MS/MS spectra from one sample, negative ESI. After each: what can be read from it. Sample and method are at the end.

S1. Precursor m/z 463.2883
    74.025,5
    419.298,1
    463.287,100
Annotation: C26H40NO6-; most likely C26H41NO6 as [M-H]-. No structure assigned. Likely class: Steroids and steroid derivatives. The selected precursor is its M+1 isotope peak. It comes off at 4.3 min. Collision energy 30.

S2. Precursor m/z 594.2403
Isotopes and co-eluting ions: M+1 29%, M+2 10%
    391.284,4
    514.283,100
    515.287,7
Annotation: Best ion formula, uncertain: C26H44NO10S2-. It comes off at 4.3 min. Collision energy 30.
Peak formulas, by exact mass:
  514.283: C26H44NO7S- (loss of SO3)

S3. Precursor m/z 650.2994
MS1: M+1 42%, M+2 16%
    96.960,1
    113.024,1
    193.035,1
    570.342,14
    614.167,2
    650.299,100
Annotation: Best ion formula, uncertain: C33H48NO10S-. It comes off at 4.4 min. Collision energy 30.
Peak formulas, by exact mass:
  650.299: precursor
  570.342: C33H48NO7- (loss of SO3)
  96.960: HO4S-

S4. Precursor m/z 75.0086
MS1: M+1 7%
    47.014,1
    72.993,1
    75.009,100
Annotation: The ion is C2H3O3-. May be an in-source fragment. It comes off at 4.4 min. Collision energy 30.

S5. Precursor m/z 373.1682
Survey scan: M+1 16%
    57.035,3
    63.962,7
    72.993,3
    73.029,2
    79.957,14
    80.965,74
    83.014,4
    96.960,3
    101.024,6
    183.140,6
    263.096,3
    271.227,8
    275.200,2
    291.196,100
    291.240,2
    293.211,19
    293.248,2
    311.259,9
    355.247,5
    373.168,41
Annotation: The ion is C18H29O6S-. This scan alone may not settle the call. It comes off at 4.4 min. Collision energy 30.
Peak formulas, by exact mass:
  373.168: precursor
  293.211: C18H29O3- (loss of SO3)
  291.196: C18H27O3- (loss of H2O3S)
  101.024: C4H5O3-
  83.014: C4H3O2-
  80.965: HO3S-

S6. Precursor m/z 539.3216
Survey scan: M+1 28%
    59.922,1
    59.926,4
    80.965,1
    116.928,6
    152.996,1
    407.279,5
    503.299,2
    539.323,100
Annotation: The ion is C29H47O9-. Another ion of the same compound would help confirm this. It comes off at 4.4 min. Collision energy 30.

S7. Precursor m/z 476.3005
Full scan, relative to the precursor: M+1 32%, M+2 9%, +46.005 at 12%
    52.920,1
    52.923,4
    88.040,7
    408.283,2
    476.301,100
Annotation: C27H42NO6-; most likely C27H43NO6 as [M-H]-. No structure assigned. Likely class: Steroids and steroid derivatives. It comes off at 4.4 min. Collision energy 30.
Peak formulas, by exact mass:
  476.301: precursor
  88.040: C3H6NO2-
Structure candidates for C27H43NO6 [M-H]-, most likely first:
  CC(NC(=O)CCC(C)C1CCC2C3C(O)CC4CC(O)CCC4(C)C3CC(=O)C12C)C(=O)O (in silico) 0.09
  CC(CCC(=O)N(C)CC(=O)O)C1CCC2C3C(O)CC4CC(=O)CCC4(C)C3CC(O)C12C (in silico) 0.03
  CC(NC(=O)CCC(C)C1CCC2C3C(=O)C(O)C4CC(O)CCC4(C)C3CCC12C)C(=O)O (in silico) 0.03
  none of these 0.85

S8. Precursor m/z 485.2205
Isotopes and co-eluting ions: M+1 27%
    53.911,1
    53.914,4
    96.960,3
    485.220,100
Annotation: Best ion formula, uncertain: C24H37O8S-. It comes off at 4.4 min. Collision energy 30.

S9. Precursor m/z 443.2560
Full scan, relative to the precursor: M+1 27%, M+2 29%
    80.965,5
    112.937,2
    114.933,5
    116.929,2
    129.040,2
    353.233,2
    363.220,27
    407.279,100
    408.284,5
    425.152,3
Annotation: [M+Cl]- of C24H40O5; best candidate, uncertain: cholic acid, CC(CCC(=O)O)C1CCC2C3C(O)CC4CC(O)CCC4(C)C3CC(O)C12C. Likely class: Steroids and steroid derivatives. It comes off at 4.4 min. Collision energy 30.
Peak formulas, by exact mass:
  407.279: C24H39O5- (loss of HCl)
Structure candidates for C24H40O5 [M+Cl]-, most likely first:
  cholic acid, CC(CCC(=O)O)C1CCC2C3C(O)CC4CC(O)CCC4(C)C3CC(O)C12C 0.61
  3alpha,11beta,12beta-Trihydroxy-5beta-cholan-24-oic Acid, CC(CCC(=O)O)C1CCC2C3CCC4CC(O)CCC4(C)C3C(O)C(O)C12C 0.07
  Muricholic acid, CC(CCC(=O)O)C1CCC2C3C(O)C(O)C4CC(O)CCC4(C)C3CCC12C 0.07
  1,3,12-Trihydroxycholan-24-oic acid, CC(CCC(=O)O)C1CCC2C3CCC4CC(O)CC(O)C4(C)C3CC(O)C12C 0.05
  CC(CCC(=O)O)C1CCC2C3C(O)CC4CC(O)CCC4(C)C3C(O)CC12C 0.04
  none of these 0.16

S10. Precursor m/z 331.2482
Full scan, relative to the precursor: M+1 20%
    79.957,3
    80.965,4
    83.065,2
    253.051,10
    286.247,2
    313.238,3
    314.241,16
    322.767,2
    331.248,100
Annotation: Best ion formula, uncertain: C18H35O5-. It comes off at 4.4 min. Collision energy 30.

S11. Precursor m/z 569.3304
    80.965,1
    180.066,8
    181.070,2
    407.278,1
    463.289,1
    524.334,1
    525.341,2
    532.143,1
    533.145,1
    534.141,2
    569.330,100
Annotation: The ion is C33H46NO7-. The selected precursor is its M+1 isotope peak. It comes off at 4.5 min. Collision energy 30.

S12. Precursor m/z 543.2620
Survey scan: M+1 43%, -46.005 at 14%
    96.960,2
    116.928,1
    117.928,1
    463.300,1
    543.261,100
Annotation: Best ion formula, uncertain: C27H43O9S-. Likely class: Steroids and steroid derivatives. It comes off at 4.5 min. Collision energy 30.
Peak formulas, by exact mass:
  543.261: precursor
  96.960: HO4S-

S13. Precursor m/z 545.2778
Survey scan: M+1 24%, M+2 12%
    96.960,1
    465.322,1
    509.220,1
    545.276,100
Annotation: Best ion formula, uncertain: C27H45O9S-. Likely class: Steroids and steroid derivatives. It comes off at 4.5 min. Collision energy 30.
Peak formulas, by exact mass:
  545.276: precursor
  465.322: C27H45O6- (loss of SO3)
  96.960: HO4S-
Structure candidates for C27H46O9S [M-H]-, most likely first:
  COC1OC(OC)C(O)(CCC2C(=COS(=O)(=O)O)CCC3C2(C)CCC2C(C)(C)CCCC23C)C1O 0.13
  none of these 0.87

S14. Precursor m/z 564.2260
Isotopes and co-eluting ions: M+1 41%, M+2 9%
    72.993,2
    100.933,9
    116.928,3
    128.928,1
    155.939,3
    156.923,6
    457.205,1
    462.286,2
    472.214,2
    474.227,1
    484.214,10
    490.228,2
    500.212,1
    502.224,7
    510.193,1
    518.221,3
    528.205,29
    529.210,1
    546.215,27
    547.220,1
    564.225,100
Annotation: Mass differences fit H2O to 546.215, 2 H2O to 528.205. Tentative formulas, best first: C28H38NO9S- 0.26; C31H35ClN3O5- 0.22. It comes off at 4.5 min. Collision energy 30.

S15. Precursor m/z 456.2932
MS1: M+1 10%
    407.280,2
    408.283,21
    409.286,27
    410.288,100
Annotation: Mass differences fit CH2O2 to 410.288. Tentative formulas, best first: C28H42NO2S- 0.08. It comes off at 4.5 min. Collision energy 30.

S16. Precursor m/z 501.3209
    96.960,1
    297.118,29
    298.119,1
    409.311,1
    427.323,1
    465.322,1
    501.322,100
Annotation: Best ion formula, uncertain: C30H45O6-. This scan alone may not settle the call. The spectrum may be mixed. It comes off at 4.6 min. Collision energy 30.

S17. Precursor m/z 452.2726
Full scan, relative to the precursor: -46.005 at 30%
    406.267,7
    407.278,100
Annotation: The ion is C25H39O7-. The selected precursor is its M+1 isotope peak. It comes off at 4.6 min. Collision energy 30.

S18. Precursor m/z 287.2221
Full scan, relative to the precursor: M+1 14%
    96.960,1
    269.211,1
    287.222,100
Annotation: The ion is C16H31O4-. It comes off at 4.6 min. Collision energy 30.

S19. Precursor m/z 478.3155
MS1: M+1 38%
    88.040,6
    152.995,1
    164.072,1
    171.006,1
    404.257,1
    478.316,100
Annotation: [M-H]- of C27H45NO6; a weak lead is Ala-CA, CC(NC(=O)CCC(C)C1CCC2C3C(O)CC4CC(O)CCC4(C)C3CC(O)C12C)C(=O)O or something close to it. Likely class: Steroids and steroid derivatives. It comes off at 4.6 min. Collision energy 30.
Peak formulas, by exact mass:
  478.316: precursor
  164.072: C9H10NO2-
  88.040: C3H6NO2-
Structure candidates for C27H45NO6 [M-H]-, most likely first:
  Cholylsarcosine, CC(CCC(=O)N(C)CC(=O)O)C1CCC2C3C(O)CC4CC(O)CCC4(C)C3CC(O)C12C 0.10
  Ala-CA, CC(NC(=O)CCC(C)C1CCC2C3C(O)CC4CC(O)CCC4(C)C3CC(O)C12C)C(=O)O 0.09
  none of these 0.81

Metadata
Organism or sample type: Mus musculus
Acquired on: Thermo Orbitrap Exploris 120
Study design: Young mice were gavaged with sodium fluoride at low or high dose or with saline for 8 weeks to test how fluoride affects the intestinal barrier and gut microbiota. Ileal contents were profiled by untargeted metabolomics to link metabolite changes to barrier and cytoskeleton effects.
Preparation in this study: Ileal contents extracted with 80% methanol-water by vortex and ultrasonication at low temperature; ACQUITY UPLC HSS T3 column; Thermo Orbitrap Exploris 120, DDA, positive and negative HESI modes; QC injected periodically.
Extract: 80% methanol-water
Time: 8 weeks
Treatment: sodium fluoride (gavage)
Dose: 12 mg/kg
Material: ileal contents
Strain: C57BL/6J
Study: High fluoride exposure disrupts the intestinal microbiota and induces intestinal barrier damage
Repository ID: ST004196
